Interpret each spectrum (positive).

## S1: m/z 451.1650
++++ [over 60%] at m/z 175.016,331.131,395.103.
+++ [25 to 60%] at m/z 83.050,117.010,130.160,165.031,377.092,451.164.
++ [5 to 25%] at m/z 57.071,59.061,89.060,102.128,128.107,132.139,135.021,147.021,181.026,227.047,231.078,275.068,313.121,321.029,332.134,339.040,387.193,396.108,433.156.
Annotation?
Ion formula probably C19H33O8P2+. RT 1.7 min.
Peak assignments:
451.164 precursor
433.156 C19H31O7P2+ loss of H2O
395.103 C15H25O8P2+ loss of C4H8
377.092 C15H23O7P2+ loss of C4H10O
339.040 C11H17O8P2+
321.029 C11H15O7P2+
313.121 C15H22O5P+
231.078 C10H16O4P+
227.047 C10H12O4P+
181.026 C5H10O5P+
175.016 C6H8O4P+
165.031 C5H10O4P+
147.021 C5H8O3P+
135.021 C4H8O3P+
89.060 C4H9O2+
83.050 C5H7O+
57.071 C4H9+

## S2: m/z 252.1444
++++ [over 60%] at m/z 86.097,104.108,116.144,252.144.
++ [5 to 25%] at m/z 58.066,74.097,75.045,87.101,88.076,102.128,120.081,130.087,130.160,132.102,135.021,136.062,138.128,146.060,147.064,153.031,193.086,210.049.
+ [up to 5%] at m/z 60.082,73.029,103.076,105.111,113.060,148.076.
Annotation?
Candidate ion formulas, none certain: C10H22NO6+ (score 0.61, explains 77%). Under C10H22NO6+: fragments: 103.076 C5H11O2+, 75.045 C3H7O2+, 73.029 C3H5O2+. RT 1.7 min.

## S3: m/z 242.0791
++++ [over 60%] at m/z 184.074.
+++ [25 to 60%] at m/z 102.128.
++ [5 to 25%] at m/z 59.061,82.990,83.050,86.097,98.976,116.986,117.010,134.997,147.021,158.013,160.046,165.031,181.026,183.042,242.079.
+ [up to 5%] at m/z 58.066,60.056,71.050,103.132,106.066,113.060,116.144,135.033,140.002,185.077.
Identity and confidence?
Ion formula probably C7H17NO6P+. RT 1.8 min.
Chance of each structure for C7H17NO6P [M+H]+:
0.38 C[N+](C)(C)CCOP(=O)(O)OCC(=O)O
0.62 none of these
Peak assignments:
242.079 precursor
183.042 C5H12O5P+ loss of C2H5NO
181.026 C5H10O5P+ loss of C2H7NO
165.031 C5H10O4P+ loss of C2H7NO2
147.021 C5H8O3P+ loss of C2H9NO3
102.128 C6H16N+
86.097 C5H12N+
83.050 C5H7O+
82.990 H4O3P+

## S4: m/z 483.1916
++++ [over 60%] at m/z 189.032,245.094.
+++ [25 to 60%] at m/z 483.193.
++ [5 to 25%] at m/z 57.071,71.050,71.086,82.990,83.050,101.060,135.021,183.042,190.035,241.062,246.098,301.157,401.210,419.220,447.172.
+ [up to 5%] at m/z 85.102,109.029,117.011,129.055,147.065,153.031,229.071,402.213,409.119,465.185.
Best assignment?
Reads as metal adduct ion. RT 1.8 min.

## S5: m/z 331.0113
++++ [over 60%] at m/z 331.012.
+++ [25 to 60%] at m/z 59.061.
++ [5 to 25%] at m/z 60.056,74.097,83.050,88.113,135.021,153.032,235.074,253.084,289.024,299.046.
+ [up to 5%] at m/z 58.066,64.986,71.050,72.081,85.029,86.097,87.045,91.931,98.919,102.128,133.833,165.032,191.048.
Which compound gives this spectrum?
Ion formula probably C7H18KO8P2+. This ion alone may not settle the call. RT 1.8 min.

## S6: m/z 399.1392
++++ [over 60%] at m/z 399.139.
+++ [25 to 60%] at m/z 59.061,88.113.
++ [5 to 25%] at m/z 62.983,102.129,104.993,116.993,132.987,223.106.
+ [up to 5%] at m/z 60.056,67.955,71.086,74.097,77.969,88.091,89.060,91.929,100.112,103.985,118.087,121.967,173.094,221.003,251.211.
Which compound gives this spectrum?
Precursor loses C6H8O6 to 223.106. By mass alone: 118.087 C5H12NO2+, 102.129 C6H16N+, 100.112 C6H14N+, 89.060 C4H9O2+, 88.113 C5H14N+, 74.097 C4H12N+, 71.086 C5H11+, 59.061 C2H7N2+. Candidate ion formulas, none certain: C17H23N2O9+ (score 0.25, explains 77%). RT 1.8 min.

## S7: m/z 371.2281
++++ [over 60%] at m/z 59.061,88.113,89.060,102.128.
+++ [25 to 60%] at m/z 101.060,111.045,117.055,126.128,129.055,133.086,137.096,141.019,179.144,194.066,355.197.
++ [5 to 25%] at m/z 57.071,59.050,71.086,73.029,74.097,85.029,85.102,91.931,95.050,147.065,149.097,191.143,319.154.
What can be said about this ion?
Ion formula probably C16H35O9+. RT 1.8 min.
Peak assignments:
355.197 C15H31O9+ loss of CH4
191.143 C13H19O+
179.144 C12H19O+
149.097 C10H13O+
147.065 C6H11O4+
141.019 C6H5O4+
137.096 C9H13O+
133.086 C6H13O3+
129.055 C6H9O3+
117.055 C5H9O3+
111.045 C6H7O2+
101.060 C5H9O2+
95.050 C6H7O+
89.060 C4H9O2+
85.102 C6H13+
85.029 C4H5O2+
73.029 C3H5O2+
71.086 C5H11+
59.050 C3H7O+
57.071 C4H9+

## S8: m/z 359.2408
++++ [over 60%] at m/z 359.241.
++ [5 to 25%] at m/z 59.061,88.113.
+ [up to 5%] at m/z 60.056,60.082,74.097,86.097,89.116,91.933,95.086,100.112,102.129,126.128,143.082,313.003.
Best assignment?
The ion is C17H36NaO6+. This ion alone may not settle the call. RT 1.8 min.

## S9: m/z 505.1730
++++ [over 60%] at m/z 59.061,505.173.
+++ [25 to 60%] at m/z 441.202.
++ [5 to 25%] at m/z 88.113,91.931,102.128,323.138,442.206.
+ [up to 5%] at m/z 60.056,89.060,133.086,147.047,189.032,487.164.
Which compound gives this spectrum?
By mass alone: 102.128 C6H16N+, 88.113 C5H14N+, 59.061 C2H7N2+. RT 1.8 min.

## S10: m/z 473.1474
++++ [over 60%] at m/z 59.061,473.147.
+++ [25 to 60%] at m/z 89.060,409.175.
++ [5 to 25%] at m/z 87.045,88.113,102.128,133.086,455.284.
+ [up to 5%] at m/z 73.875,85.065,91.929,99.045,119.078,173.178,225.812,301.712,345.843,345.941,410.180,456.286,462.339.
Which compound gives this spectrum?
By mass alone: 102.128 C6H16N+, 89.060 C4H9O2+, 88.113 C5H14N+, 87.045 C4H7O2+, 59.061 C2H7N2+. Often a marker: 89.060 (polyethylene glycol unit); isomers are possible. RT 1.8 min.

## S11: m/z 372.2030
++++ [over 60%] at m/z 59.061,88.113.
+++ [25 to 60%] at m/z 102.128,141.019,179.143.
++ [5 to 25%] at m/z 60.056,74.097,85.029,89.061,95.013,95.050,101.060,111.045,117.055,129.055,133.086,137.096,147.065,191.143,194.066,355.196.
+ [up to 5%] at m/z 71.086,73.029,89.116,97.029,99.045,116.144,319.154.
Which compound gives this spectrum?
Ion formula probably C18H30NO7+. RT 1.8 min.
Peak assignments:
194.066 C6H12NO6+
191.143 C13H19O+
179.143 C12H19O+
147.065 C6H11O4+
141.019 C6H5O4+
137.096 C9H13O+
133.086 C6H13O3+
129.055 C6H9O3+
117.055 C5H9O3+
111.045 C6H7O2+
101.060 C5H9O2+
95.050 C6H7O+
95.013 C5H3O2+
89.061 C4H9O2+
85.029 C4H5O2+

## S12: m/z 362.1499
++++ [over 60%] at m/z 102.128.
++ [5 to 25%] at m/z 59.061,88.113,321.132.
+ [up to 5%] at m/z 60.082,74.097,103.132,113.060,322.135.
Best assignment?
By mass alone: 102.128 C6H16N+, 88.113 C5H14N+, 59.061 C2H7N2+. Candidate ion formulas, none certain: C21H20N3O3+ (score 0.48, explains 77%). RT 1.8 min.

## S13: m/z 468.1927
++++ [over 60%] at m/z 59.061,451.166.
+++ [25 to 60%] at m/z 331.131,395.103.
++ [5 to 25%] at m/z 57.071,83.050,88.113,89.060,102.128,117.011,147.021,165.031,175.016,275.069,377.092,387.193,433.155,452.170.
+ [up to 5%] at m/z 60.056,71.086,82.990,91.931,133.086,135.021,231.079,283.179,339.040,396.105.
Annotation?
Precursor loses NH3 to 451.166. By mass alone: 102.128 C6H16N+, 89.060 C4H9O2+, 88.113 C5H14N+, 59.061 C2H7N2+, 57.071 C4H9+. Candidate ion formulas, none certain: C21H31N3O7P+ (score 0.11, explains 95%). RT 1.8 min.

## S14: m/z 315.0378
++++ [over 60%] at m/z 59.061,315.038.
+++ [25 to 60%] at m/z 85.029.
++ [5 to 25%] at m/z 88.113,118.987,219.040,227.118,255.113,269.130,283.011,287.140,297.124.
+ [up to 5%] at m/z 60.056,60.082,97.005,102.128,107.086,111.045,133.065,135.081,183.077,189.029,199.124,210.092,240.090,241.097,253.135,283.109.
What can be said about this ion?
Ion formula probably C7H18NaO8P2+. A better scan would help confirm this. RT 1.8 min.

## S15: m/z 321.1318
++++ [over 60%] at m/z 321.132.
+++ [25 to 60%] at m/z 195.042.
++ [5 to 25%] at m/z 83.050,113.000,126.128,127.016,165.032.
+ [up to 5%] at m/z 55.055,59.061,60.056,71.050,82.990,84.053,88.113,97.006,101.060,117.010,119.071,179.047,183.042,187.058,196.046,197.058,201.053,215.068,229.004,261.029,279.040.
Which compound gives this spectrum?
The ion is C15H22NaO6+. This ion alone may not settle the call. RT 1.8 min.

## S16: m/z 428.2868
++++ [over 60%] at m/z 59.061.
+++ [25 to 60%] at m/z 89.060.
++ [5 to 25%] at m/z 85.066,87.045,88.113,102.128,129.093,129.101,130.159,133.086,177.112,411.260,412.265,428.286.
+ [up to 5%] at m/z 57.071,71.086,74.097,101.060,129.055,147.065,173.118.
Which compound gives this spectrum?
Ion formula probably C19H42NO9+. RT 1.8 min.
Peak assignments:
428.286 precursor
411.260 C19H39O9+ loss of NH3
177.112 C8H17O4+
173.118 C9H17O3+
133.086 C6H13O3+
129.093 C7H13O2+
129.055 C6H9O3+
89.060 C4H9O2+
87.045 C4H7O2+
85.066 C5H9O+

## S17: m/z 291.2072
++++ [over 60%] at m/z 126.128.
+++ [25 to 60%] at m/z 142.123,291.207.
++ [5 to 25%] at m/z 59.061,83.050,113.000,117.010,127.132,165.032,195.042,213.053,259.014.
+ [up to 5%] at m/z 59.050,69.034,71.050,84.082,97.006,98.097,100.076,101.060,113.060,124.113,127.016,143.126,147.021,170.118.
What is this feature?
Ion C17H27N2O2+, likely [M+H]+ of C17H26N2O2; structure open. RT 1.9 min.
Peak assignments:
291.207 precursor
142.123 C8H16NO+
126.128 C8H16N+
124.113 C8H14N+
100.076 C5H10NO+
83.050 C5H7O+
69.034 C4H5O+
59.061 C2H7N2+

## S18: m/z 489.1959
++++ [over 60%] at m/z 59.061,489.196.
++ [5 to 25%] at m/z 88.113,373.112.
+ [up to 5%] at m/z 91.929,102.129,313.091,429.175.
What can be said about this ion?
The ion is C20H34NaO12+. This ion alone may not settle the call. RT 1.9 min.

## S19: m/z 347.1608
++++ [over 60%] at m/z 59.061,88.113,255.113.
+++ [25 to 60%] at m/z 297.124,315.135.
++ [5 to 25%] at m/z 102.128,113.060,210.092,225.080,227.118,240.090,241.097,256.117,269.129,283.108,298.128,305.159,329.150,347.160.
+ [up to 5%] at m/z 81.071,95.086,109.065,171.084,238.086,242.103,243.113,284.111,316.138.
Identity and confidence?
Ion C18H23N2O5+, likely [M+H]+ of C18H22N2O5; structure open. A better scan would help confirm this. RT 1.9 min.
Peak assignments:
347.160 precursor
329.150 C18H21N2O4+ loss of H2O
315.135 C17H19N2O4+ loss of CH4O
297.124 C17H17N2O3+ loss of CH6O2
283.108 C16H15N2O3+ loss of C2H8O2
269.129 C16H17N2O2+ loss of C2H6O3
255.113 C15H15N2O2+ loss of C3H8O3
242.103 C11H16NO5+
241.097 C14H13N2O2+
240.090 C11H14NO5+
238.086 C15H12NO2+
227.118 C14H15N2O+
210.092 C14H12NO+
113.060 C6H9O2+
102.128 C6H16N+
88.113 C5H14N+
59.061 C2H7N2+

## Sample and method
Species: Homo sapiens
Mass spectrometer: Q-Exactive
Preparation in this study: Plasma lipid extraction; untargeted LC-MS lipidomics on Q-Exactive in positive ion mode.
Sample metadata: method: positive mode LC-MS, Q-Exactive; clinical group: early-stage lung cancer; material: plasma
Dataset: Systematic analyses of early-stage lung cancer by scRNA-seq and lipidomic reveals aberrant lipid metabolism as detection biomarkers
